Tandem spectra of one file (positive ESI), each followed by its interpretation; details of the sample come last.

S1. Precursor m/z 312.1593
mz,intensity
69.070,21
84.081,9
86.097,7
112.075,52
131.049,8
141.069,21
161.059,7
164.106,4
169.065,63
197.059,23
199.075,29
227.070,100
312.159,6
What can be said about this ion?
Likely Piperettine, O=C(C=CC=CC=Cc1ccc2c(c1)OCO2)N1CCCCC1 (C19H21NO3, [M+H]+). Likely class: Benzodioxoles. (p = 0.72).
Annotated peaks: m/z 312.159 C19H22NO3+ precursor; m/z 227.070 C14H11O3+ (piece *C(=O)C=CC=CC=Cc1ccc2c(c1)OCO2); m/z 199.075 C13H11O2+ (piece *C=CC=CC=Cc1ccc2c(c1)OCO2); m/z 197.059 C13H9O2+ (loss of C6H13NO); m/z 169.065 C12H9O+ (loss of C7H13NO2); m/z 164.106 C10H14NO+ (piece *C=CC=CC(=O)N1CCCCC1); m/z 161.059 C10H9O2+ (loss of C9H13NO); m/z 141.069 C11H9+ (loss of C8H13NO3); m/z 131.049 C9H7O+ (loss of C10H15NO2); m/z 112.075 C6H10NO+ (piece *C(=O)N1CCCCC1); m/z 86.097 C5H12N+ (piece *N1CCCCC1); m/z 84.081 C5H10N+ tetrahydropyridinium (piperidine type); m/z 69.070 C5H9+
Structure candidates for C19H21NO3 [M+H]+, most likely first: Piperettine, O=C(C=CC=CC=Cc1ccc2c(c1)OCO2)N1CCCCC1, p=0.72; other, p=0.28

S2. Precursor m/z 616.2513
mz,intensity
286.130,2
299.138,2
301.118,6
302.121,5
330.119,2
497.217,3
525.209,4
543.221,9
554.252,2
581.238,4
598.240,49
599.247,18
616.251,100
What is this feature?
Neutral losses: H2O to 598.240. No formula scored well. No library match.

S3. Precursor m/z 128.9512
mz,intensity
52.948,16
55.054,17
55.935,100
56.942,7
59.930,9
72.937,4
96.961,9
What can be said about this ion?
Likely inorganic or metal-containing ion. (p = 0.80).

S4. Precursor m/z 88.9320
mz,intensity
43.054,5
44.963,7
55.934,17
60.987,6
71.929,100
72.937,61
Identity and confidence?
Likely inorganic or metal-containing ion. (p = 0.80).

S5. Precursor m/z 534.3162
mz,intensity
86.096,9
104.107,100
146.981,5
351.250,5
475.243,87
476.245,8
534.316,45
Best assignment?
A weak lead: LPC 16:0;O, C24H50NO8P, [M+Na]+. (p = 0.97).
Annotated peaks: m/z 534.316 C24H50NNaO8P+ precursor; m/z 475.243 C21H41NaO8P+ (loss of C3H9N); m/z 351.250 C19H36NaO4+ (loss of C5H14NO4P); m/z 146.981 C2H5NaO4P+; m/z 104.107 C5H14NO+; m/z 86.096 C5H12N+

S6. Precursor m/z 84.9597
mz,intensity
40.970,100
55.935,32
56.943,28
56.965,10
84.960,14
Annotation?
Likely inorganic or metal-containing ion. (p = 0.80).

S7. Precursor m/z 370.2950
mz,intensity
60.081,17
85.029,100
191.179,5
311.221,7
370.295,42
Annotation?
Likely formula C21H40NO4 ([M]+, ion C21H40NO4+). Likely class: Fatty Acyls. (p = 0.89).
Annotated peaks: m/z 370.295 C21H40NO4+ precursor; m/z 311.221 C18H31O4+ (loss of C3H9N); m/z 191.179 C14H23+ (loss of C7H17NO4); m/z 85.029 C4H5O2+; m/z 60.081 C3H10N+

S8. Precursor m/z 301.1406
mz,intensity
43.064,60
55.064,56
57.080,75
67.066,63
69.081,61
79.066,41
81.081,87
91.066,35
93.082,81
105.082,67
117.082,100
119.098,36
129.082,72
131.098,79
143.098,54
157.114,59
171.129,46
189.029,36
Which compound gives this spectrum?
Ion formula C16H22NaO4+; adduct and structure open. A better scan would help confirm this. Some main peaks are unassigned, so the spectrum may be mixed.

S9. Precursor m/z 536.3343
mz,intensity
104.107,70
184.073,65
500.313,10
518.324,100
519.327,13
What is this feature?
Likely formula C26H50NO8P ([M+H]+, ion C26H51NO8P+). (p = 0.81).
Annotated peaks: m/z 518.324 C26H49NO7P+ (loss of H2O); m/z 500.313 C26H47NO6P+ (loss of 2 H2O); m/z 184.073 C5H15NO4P+; m/z 104.107 C5H14NO+

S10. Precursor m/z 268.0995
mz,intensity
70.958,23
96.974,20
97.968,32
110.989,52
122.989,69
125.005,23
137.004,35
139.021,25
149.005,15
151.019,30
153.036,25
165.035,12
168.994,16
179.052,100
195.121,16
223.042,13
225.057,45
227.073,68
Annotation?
Reads as iron adduct ion (FeC12H22NO2+). (p = 0.95).

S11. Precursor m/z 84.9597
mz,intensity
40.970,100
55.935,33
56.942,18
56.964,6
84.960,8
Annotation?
Likely inorganic or metal-containing ion. (p = 0.80).

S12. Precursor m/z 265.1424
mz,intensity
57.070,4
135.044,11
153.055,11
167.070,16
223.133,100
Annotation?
Likely formula C15H20O4 ([M+H]+, ion C15H21O4+). (p = 0.71).
Annotated peaks: m/z 223.133 C13H19O3+ (loss of C2H2O); m/z 167.070 C9H11O3+ (loss of C6H10O); m/z 153.055 C8H9O3+ (loss of C7H12O); m/z 135.044 C8H7O2+ (loss of C7H14O2); m/z 57.070 C4H9+

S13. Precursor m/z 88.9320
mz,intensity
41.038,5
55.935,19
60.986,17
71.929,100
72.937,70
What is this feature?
Likely inorganic or metal-containing ion. (p = 0.80).

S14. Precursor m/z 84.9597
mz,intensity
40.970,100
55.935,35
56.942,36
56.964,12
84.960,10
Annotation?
Likely inorganic or metal-containing ion. (p = 0.80).

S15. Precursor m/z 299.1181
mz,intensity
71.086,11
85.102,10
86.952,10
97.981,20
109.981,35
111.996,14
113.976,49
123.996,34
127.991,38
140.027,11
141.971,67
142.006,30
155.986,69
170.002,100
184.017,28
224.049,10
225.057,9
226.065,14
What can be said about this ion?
Reads as iron adduct ion (FeC13H25NO3+). (p = 0.93).

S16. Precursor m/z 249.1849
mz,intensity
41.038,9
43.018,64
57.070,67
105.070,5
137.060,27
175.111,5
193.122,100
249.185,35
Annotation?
Likely 3',5'-Bis(tert-butyl)-4'-hydroxyacetophenone, CC(=O)c1cc(C(C)(C)C)c(O)c(C(C)(C)C)c1 (C16H24O2, [M+H]+). (p = 0.79).
Annotated peaks: m/z 249.185 C16H25O2+ precursor; m/z 193.122 C12H17O2+ (piece *c1cc(C(C)=O)cc(C(C)(C)C)c1O); m/z 175.111 C12H15O+ (loss of C4H10O); m/z 137.060 C8H9O2+ (loss of C8H16); m/z 105.070 C8H9+ (loss of C8H16O2); m/z 57.070 C4H9+ (piece *C(C)(C)C); m/z 43.018 C2H3O+; m/z 41.038 C3H5+
Structure candidates for C16H24O2 [M+H]+, most likely first: 3',5'-Bis(tert-butyl)-4'-hydroxyacetophenone, CC(=O)c1cc(C(C)(C)C)c(O)c(C(C)(C)C)c1, p=0.79; 1-(2,3-ditert-butyl-4-hydroxyphenyl)ethanone, CC(=O)c1ccc(O)c(C(C)(C)C)c1C(C)(C)C, p=0.03; other, p=0.18

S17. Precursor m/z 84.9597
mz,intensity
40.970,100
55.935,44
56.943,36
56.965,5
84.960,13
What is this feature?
Likely inorganic or metal-containing ion. (p = 0.80).

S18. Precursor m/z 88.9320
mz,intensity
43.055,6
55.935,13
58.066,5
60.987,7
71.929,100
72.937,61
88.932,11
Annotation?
Likely inorganic or metal-containing ion. (p = 0.80).

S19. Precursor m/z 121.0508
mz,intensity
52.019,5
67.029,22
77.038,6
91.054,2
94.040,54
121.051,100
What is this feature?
Likely Purine, c1ncc2nc[nH]c2n1 (C5H4N4, [M+H]+). (p = 0.85).
Annotated peaks: m/z 121.051 C5H5N4+ precursor; m/z 94.040 C4H4N3+ (loss of HCN); m/z 67.029 C3H3N2+ (loss of C2H2N2); m/z 52.019 C3H2N+ (loss of C2H3N3)
Structure candidates for C5H4N4 [M+H]+, most likely first: Purine, c1ncc2nc[nH]c2n1, p=0.85; other, p=0.15

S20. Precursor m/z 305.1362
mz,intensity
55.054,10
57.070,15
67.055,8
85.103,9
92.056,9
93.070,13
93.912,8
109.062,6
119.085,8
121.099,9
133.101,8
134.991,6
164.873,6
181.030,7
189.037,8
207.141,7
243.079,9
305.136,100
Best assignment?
Ion formula probably C15H22NaO5+.

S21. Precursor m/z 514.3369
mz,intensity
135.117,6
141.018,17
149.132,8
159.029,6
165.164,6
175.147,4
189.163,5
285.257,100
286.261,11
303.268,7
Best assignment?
Tentatively Pregnanediol glucuronide, CC(O)C1CCC2C3CCC4CC(OC5OC(C(=O)O)C(O)C(O)C5O)CCC4(C)C3CCC12C or a related isomer (C27H44O8, [M+NH4]+). Likely class: Steroids and steroid derivatives. (p = 0.57).
Annotated peaks: m/z 303.268 C21H35O+; m/z 285.257 C21H33+; m/z 189.163 C14H21+; m/z 175.147 C13H19+; m/z 165.164 C12H21+; m/z 159.029 C6H7O5+; m/z 149.132 C11H17+; m/z 141.018 C6H5O4+; m/z 135.117 C10H15+
Structure candidates for C27H44O8 [M+NH4]+, most likely first: Pregnanediol glucuronide, CC(O)C1CCC2C3CCC4CC(OC5OC(C(=O)O)C(O)C(O)C5O)CCC4(C)C3CCC12C, p=0.57; CC(O)C1CCC2C3CCC4CC(OC5C(O)OC(C(=O)O)C(O)C5O)CCC4(C)C3CCC12C, p=0.04; CC1CC2CC(OC3OC(C(=O)O)C(O)C(O)C3O)CCC2(C)C2CCC3(C)C(CCC3(C)O)C12, p=0.03; CC(OC1OC(C(=O)O)C(O)C(O)C1O)C1CCC2C3CCC4CC(O)CCC4(C)C3CCC12C (in silico), p=0.03; other, p=0.33

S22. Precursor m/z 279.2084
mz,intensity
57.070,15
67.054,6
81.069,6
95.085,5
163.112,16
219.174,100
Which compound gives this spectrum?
Small ions: 163.112 C11H15O+, 95.085 C7H11+, 81.069 C6H9+, 67.054 C5H7+, 57.070 C4H9+. No formula scored well. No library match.

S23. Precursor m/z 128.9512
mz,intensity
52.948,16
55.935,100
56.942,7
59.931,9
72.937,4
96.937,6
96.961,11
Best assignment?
Likely inorganic or metal-containing ion. (p = 0.80).

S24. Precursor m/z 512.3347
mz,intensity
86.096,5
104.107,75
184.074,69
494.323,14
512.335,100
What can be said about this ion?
A weak lead: LPC 16:0;O, C24H50NO8P, [M+H]+. (p = 0.99).
Annotated peaks: m/z 512.335 C24H51NO8P+ precursor; m/z 494.323 C24H49NO7P+ (loss of H2O); m/z 184.074 C5H15NO4P+; m/z 104.107 C5H14NO+; m/z 86.096 C5H12N+

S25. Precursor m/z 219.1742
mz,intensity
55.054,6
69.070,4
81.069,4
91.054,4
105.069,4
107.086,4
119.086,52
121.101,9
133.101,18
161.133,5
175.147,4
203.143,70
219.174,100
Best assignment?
[M+H-H2O]+ of C15H24O2; best candidate, uncertain: 3,5-Di-tert-butyl-4-hydroxybenzyl alcohol, CC(C)(C)c1cc(CO)cc(C(C)(C)C)c1O. (p = 0.65).
Annotated peaks: m/z 219.174 C15H23O+ precursor; m/z 203.143 C14H19O+ (loss of CH4); m/z 161.133 C12H17+ (loss of C3H6O); m/z 133.101 C10H13+ (loss of C5H10O); m/z 121.101 C9H13+ (loss of C6H10O); m/z 119.086 C9H11+ (loss of C6H12O); m/z 107.086 C8H11+ (loss of C7H12O); m/z 105.069 C8H9+ (loss of C7H14O); m/z 91.054 C7H7+ (loss of C8H16O); m/z 81.069 C6H9+ (loss of C9H14O); m/z 69.070 C5H9+ (loss of C10H14O); m/z 55.054 C4H7+ (loss of C11H16O)
Structure candidates for C15H24O2 [M+H-H2O]+, most likely first: 3,5-Di-tert-butyl-4-hydroxybenzyl alcohol, CC(C)(C)c1cc(CO)cc(C(C)(C)C)c1O, p=0.65; 2,6-di-tert-butyl-4-methoxyphenol, COc1cc(C(C)(C)C)c(O)c(C(C)(C)C)c1, p=0.03; other, p=0.32

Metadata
Organism: Homo sapiens
Acquired on: 6545 Q-TOF LC/MS
Dose: 20 uL injection
Study: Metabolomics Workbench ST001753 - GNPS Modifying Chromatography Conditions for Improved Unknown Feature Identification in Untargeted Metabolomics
Keywords: GNPS
Accession: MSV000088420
